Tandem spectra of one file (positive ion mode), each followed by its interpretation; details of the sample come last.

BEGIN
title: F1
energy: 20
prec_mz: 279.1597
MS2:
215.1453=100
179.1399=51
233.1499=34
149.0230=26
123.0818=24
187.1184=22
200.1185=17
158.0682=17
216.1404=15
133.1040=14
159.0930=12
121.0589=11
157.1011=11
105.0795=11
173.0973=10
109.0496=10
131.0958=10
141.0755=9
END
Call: Ion formula probably C16H23O4+. Observed at 24 s.

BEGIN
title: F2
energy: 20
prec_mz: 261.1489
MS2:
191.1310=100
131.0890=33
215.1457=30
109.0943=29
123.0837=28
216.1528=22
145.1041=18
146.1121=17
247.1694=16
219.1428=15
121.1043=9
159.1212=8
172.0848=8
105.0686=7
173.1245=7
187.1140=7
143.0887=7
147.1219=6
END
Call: Ion formula probably C16H21O3+. Another ion of the same compound would help confirm this. Some main peaks are unassigned, so the spectrum may be mixed. Observed at 25 s.

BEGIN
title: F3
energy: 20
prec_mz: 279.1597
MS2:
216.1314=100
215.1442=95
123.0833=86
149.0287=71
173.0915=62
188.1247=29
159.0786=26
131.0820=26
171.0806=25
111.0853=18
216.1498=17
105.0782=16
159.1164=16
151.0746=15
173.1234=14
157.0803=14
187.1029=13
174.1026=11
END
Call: Ion formula probably C16H23O4+. Another ion of the same compound would help confirm this. Some main peaks are unassigned, so the spectrum may be mixed. Observed at 25 s.

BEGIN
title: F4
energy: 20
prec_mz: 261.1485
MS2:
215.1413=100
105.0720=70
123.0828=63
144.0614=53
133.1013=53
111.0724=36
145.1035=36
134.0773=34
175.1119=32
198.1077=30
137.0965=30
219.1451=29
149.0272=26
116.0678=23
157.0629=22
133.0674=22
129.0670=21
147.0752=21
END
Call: Ion formula probably C16H21O3+. Some main peaks are unassigned, so the spectrum may be mixed. Observed at 25 s.

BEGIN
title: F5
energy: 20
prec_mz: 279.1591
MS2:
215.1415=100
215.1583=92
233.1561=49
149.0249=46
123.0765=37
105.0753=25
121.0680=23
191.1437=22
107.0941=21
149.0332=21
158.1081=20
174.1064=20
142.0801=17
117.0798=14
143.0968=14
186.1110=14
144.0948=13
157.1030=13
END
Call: Ion formula probably C16H23O4+. Some main peaks are unassigned, so the spectrum may be mixed. Observed at 25 s.

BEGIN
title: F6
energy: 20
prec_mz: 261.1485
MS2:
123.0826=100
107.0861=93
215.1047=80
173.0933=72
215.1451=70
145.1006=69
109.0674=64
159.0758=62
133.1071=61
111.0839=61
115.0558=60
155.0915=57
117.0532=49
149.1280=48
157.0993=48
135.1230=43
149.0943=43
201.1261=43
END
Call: Composition C16H21O3+; not identified further. Some main peaks are unassigned, so the spectrum may be mixed. Observed at 25 s.

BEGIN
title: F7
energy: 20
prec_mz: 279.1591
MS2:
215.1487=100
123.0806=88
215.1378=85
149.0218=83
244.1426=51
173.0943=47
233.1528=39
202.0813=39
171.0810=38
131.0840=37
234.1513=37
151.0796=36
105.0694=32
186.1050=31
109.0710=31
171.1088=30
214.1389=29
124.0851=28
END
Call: Ion formula probably C16H23O4+. Some main peaks are unassigned, so the spectrum may be mixed. Observed at 26 s.

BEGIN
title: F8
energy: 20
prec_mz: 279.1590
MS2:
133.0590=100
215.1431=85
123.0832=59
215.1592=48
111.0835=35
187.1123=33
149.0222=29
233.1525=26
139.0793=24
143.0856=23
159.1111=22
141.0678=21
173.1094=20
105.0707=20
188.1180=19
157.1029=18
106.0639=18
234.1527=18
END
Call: Composition C16H23O4+; not identified further. Some main peaks are unassigned, so the spectrum may be mixed. Observed at 26 s.

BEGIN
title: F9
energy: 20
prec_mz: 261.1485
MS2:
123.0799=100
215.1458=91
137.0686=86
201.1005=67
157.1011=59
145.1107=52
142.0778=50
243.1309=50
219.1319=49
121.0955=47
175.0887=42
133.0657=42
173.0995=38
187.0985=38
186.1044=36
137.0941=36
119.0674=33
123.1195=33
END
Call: Ion formula probably C16H21O3+. Some main peaks are unassigned, so the spectrum may be mixed. Observed at 26 s.

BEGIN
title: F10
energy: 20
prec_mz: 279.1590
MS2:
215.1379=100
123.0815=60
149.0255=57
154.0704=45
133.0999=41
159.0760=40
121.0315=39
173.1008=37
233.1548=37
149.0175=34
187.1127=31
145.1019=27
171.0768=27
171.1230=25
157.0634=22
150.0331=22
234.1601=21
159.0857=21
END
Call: Composition C16H23O4+; not identified further. Some main peaks are unassigned, so the spectrum may be mixed. Observed at 26 s.

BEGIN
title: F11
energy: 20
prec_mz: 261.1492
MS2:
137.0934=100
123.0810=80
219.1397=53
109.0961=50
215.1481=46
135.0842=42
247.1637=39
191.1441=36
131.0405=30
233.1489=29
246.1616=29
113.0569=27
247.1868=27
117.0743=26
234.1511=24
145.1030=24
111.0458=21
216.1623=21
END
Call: Ion formula probably C16H21O3+. Another ion of the same compound would help confirm this. Some main peaks are unassigned, so the spectrum may be mixed. Observed at 27 s.

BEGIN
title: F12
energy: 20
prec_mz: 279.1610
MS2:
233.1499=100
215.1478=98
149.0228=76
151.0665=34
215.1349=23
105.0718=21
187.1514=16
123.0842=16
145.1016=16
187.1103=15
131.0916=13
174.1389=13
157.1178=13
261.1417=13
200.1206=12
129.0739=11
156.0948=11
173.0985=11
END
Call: Neutral losses: CH2O2 + H2O to 215.1478. Low-mass fragments fit 145.1016 C11H13+. Formula: undetermined. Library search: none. Observed at 27 s.

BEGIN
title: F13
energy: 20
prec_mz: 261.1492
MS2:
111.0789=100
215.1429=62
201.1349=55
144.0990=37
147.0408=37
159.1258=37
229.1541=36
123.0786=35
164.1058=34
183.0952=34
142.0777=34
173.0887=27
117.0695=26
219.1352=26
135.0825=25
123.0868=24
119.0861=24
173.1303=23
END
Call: Ion formula probably C16H21O3+. Another ion of the same compound would help confirm this. Some main peaks are unassigned, so the spectrum may be mixed. Observed at 27 s.

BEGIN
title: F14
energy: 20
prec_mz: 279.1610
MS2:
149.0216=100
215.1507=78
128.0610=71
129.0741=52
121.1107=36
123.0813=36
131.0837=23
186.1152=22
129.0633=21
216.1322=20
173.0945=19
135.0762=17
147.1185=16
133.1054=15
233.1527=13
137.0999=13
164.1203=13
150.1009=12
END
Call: Neutral losses: C6H10O4 to 133.1054. Low-mass fragments fit 147.1185 C11H15+. Formula: undetermined. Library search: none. Observed at 27 s.

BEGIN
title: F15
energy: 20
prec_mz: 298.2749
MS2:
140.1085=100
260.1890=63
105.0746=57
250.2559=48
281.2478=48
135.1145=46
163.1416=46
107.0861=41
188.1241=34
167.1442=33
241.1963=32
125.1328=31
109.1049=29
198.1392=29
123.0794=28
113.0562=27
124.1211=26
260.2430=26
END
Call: Ion formula probably C18H36NO2+. Some main peaks are unassigned, so the spectrum may be mixed. Observed at 77 s.

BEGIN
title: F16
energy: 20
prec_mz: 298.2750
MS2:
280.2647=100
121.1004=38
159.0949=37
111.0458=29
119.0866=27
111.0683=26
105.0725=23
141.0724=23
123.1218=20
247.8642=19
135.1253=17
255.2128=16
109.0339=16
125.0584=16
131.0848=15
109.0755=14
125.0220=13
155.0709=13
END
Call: Composition C18H36NO2+; not identified further. A better scan would help confirm this. Observed at 77 s.

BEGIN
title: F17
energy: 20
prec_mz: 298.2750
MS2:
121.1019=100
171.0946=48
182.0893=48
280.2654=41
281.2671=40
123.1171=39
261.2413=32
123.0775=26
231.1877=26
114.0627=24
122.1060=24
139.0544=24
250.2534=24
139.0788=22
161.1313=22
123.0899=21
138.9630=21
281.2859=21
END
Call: Composition C18H36NO2+; not identified further. A better scan would help confirm this. Some main peaks are unassigned, so the spectrum may be mixed. Observed at 77 s.

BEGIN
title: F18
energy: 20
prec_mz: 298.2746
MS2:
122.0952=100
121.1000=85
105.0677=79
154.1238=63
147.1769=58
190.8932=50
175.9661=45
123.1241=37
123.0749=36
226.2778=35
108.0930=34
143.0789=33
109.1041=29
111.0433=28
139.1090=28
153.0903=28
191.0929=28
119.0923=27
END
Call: Ion formula probably C18H36NO2+. A better scan would help confirm this. Some main peaks are unassigned, so the spectrum may be mixed. Observed at 78 s.

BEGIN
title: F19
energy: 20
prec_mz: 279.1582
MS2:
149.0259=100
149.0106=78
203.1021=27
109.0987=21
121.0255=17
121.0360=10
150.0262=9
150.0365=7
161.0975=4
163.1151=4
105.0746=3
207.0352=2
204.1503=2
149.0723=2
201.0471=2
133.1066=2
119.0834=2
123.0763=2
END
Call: Composition C16H23O4+; not identified further. Some main peaks are unassigned, so the spectrum may be mixed. Observed at 78 s.

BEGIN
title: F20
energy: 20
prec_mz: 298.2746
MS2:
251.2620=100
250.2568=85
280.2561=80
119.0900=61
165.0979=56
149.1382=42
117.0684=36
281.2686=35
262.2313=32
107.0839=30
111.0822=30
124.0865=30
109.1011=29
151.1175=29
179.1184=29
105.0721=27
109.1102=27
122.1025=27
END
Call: Ion formula probably C18H36NO2+. Some main peaks are unassigned, so the spectrum may be mixed. Observed at 78 s.

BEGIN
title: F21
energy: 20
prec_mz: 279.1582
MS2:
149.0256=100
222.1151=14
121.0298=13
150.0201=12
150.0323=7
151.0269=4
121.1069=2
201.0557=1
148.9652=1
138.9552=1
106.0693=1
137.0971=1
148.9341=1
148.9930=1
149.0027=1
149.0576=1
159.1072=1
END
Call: Composition C16H23O4+; not identified further. A better scan would help confirm this. Some main peaks are unassigned, so the spectrum may be mixed. Observed at 78 s.

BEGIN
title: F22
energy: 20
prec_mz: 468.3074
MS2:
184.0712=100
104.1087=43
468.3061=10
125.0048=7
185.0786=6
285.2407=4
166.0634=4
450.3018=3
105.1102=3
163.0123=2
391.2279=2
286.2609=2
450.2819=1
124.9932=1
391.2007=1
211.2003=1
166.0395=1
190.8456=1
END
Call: Ion formula probably C22H47NO7P+. A better scan would help confirm this. Observed at 79 s.

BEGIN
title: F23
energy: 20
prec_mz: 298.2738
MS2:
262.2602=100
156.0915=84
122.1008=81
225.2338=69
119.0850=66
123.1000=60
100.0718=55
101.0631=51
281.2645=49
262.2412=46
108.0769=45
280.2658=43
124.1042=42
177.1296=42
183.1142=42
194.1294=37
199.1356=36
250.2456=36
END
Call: Ion formula probably C18H36NO2+. Some main peaks are unassigned, so the spectrum may be mixed. Observed at 79 s.

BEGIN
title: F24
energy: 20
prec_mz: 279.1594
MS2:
149.0252=100 (C8H5O3+ (C8H18O lost))
121.0306=11
150.0342=8
223.1279=2
227.1459=2
151.0290=2
178.0916=1
201.0480=1
152.1484=1
148.9539=1
END
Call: Tentatively Dibutyl phthalate, CCCCOC(=O)c1ccccc1C(=O)OCCCC or a related isomer (C16H22O4, [M+H]+). Class: Benzene and substituted derivatives. A better scan would help confirm this. (p = 0.52). Observed at 79 s.
Chance of each structure for C16H22O4 [M+H]+: Octyl hydrogen phthalate, CCCCCCCCOC(=O)c1ccccc1C(=O)O: 0.17 | Dibutyl phthalate, CCCCOC(=O)c1ccccc1C(=O)OCCCC: 0.09 | Diisobutyl phthalate, CC(C)COC(=O)c1ccccc1C(=O)OCC(C)C: 0.04 | other: 0.70

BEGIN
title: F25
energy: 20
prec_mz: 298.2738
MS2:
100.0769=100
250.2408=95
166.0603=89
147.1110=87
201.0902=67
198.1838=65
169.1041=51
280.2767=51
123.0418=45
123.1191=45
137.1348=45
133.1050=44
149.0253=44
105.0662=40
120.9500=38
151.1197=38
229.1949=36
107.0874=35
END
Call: Composition C18H36NO2+; not identified further. Some main peaks are unassigned, so the spectrum may be mixed. Observed at 80 s.

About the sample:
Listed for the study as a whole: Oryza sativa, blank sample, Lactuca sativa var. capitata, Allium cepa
Instrument: Waters Xevo G2 Q-Tof
Sample metadata: organism: Oryza sativa; cultivar: Kinandang Patong; tissue: caryopsis; biomaterial provider: NARO Genebank; bio material: MAFF:JP248317
Dataset: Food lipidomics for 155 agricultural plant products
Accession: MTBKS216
